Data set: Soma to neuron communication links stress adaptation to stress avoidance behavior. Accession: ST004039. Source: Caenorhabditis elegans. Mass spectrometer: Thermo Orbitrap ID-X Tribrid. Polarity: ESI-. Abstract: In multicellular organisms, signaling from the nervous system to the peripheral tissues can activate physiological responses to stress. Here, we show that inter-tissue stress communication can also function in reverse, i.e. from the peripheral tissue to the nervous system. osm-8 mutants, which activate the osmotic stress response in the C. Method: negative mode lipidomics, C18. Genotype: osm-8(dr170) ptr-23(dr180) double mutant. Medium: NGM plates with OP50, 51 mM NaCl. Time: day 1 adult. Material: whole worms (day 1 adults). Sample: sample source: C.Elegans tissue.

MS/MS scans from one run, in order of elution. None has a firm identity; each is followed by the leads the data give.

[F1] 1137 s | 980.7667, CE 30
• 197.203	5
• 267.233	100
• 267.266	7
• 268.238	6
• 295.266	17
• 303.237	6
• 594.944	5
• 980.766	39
Tentative composition C57H107NO9P-. A better scan would help confirm this. Estimated probability 0.75.

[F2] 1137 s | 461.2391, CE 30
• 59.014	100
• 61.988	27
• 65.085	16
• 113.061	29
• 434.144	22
Tentative composition C22H37O10-. Estimated probability 0.68. The spectrum may be mixed.

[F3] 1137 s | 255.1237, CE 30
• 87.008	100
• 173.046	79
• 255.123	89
Tentative composition C13H19O5-. Estimated probability 0.83. The spectrum may be mixed.

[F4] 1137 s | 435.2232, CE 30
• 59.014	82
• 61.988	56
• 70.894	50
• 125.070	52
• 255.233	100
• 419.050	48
Tentative composition C20H35O10-. This ion alone may not settle the call. Some main peaks are unassigned, so the spectrum may be mixed. The spectrum may be mixed.

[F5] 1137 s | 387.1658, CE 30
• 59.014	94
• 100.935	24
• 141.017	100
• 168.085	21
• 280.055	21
Tentative composition C18H27O9-. Some main peaks are unassigned, so the spectrum may be mixed. The spectrum may be mixed.

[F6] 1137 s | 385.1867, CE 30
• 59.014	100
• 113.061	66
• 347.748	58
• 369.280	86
Tentative composition C19H29O8-. A better scan would help confirm this. Estimated probability 0.76. The spectrum may be mixed.

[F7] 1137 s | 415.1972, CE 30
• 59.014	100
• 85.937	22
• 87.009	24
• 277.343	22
Tentative composition C20H31O9-. Estimated probability 0.72. The spectrum may be mixed.

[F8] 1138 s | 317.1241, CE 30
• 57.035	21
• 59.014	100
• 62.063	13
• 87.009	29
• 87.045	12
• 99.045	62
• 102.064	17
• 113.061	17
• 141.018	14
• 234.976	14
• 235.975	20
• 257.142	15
Tentative composition C14H21O8-. A better scan would help confirm this. Estimated probability 0.82. The spectrum may be mixed.

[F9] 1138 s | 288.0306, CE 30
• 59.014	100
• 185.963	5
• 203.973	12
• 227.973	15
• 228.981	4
Candidate ion formulas, none certain: C7H15NO7PS- (score 0.09, explains 79%). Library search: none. The spectrum may be mixed.

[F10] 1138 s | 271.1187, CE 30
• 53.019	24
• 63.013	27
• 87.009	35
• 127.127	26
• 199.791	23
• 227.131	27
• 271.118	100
Composition C13H19O6-; not identified further. A better scan would help confirm this. The spectrum may be mixed.

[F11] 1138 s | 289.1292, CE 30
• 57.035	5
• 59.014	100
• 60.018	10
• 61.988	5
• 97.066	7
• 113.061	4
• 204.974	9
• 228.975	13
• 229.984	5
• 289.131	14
Tentative composition C13H21O7-. A better scan would help confirm this. Estimated probability 0.79. The spectrum may be mixed.

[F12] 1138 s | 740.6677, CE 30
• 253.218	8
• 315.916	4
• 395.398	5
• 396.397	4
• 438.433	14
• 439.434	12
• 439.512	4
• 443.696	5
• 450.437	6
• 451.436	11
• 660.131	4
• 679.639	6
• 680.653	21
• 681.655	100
Tentative composition C45H88NO6-. What was isolated is the M+2 isotope of that ion.

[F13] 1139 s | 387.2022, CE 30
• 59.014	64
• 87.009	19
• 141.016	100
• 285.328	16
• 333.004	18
Tentative composition C19H31O8-. Some main peaks are unassigned, so the spectrum may be mixed. The spectrum may be mixed.

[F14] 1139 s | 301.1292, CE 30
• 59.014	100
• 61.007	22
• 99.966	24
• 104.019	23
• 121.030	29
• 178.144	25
Tentative composition C14H21O7-. A better scan would help confirm this. Estimated probability 0.83. The spectrum may be mixed.

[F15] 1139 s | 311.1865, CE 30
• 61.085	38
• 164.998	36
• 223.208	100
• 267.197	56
Neutral losses: CO2 to 267.197. C17H27O5-; most likely C17H28O5 as [M-H]-. No structure assigned. Estimated probability 0.80. The spectrum may be mixed.
Ranked candidates for C17H28O5 [M-H]-: 0.35 COC(C)(C)CCCC(C)CC=C(C(=O)O)C(C)=CC(=O)O | 0.06 5-oxo-2-(1-oxododecan-2-yl)oxolane-2-carboxylic acid, CCCCCCCCCCC(C=O)C1(C(=O)O)CCC(=O)O1 | 0.59 none of these

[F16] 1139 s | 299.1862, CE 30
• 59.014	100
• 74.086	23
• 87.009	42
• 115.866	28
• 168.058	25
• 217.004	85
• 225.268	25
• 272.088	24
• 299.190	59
No formula scored well. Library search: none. The spectrum may be mixed.

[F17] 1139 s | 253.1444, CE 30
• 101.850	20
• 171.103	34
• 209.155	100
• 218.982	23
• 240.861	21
Neutral losses: CO2 to 209.155. C14H21O4-; most likely C14H22O4 as [M-H]-. No structure assigned. Estimated probability 0.83. The spectrum may be mixed.
Ranked candidates for C14H22O4 [M-H]-: 0.26 C=C1C(=O)OC(CCCCCCCC)C1C(=O)O | 0.06 4-methyl-2-octyl-5-oxo-2H-furan-3-carboxylic acid, CCCCCCCCC1OC(=O)C(C)=C1C(=O)O | 0.68 none of these

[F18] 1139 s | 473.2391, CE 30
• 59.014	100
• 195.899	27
Tentative composition C23H37O10-. This ion alone may not settle the call. Estimated probability 0.65. The spectrum may be mixed.

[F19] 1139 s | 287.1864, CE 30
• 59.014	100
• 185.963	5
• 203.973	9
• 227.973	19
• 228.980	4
Tentative composition C15H27O5-. This ion alone may not settle the call. Estimated probability 0.79. The spectrum may be mixed.

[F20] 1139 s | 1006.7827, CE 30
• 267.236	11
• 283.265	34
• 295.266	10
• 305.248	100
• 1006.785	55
C59H109NO9P-; most likely C59H110NO9P as [M-H]-. No structure assigned. Estimated probability 0.85.
Ranked candidates for C59H110NO9P [M-H]-: 0.17 CCC=CCC=CCC=CCCCCCCCCCC(=O)OC(COC(=O)CCCCCCCCCCCCCCCCC)COP(=O)(O)OCCNC(=O)CCCCCCCCCCCCCCC | 0.83 none of these

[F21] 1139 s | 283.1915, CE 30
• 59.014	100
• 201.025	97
Tentative composition C16H27O4-. Estimated probability 0.62. The spectrum may be mixed.

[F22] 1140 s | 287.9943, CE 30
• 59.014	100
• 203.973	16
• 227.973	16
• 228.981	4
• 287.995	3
Neutral losses: C2H4O2 to 227.973. Candidate ion formulas, none certain: C8H8N3O5P2- (score 0.64, explains 100%). The first would be C8H9N3O5P2 as [M-H]-. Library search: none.

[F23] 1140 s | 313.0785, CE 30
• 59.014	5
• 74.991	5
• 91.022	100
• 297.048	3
Candidate ion formulas, none certain: C11H21O6S2- (score 0.57, explains 77%). The first would be C11H22O6S2 as [M-H]-. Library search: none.

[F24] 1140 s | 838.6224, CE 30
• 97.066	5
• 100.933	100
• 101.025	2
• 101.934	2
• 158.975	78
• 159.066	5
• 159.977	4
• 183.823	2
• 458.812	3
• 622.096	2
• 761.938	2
No formula scored well. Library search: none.

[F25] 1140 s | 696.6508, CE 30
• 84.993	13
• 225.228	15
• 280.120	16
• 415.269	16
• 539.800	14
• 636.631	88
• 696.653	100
Neutral losses: C2H4O2 to 636.631. Tentatively the lipid Cer 42:0;O2 (C42H85NO3, [M+HCOO]-). Estimated probability 0.57.
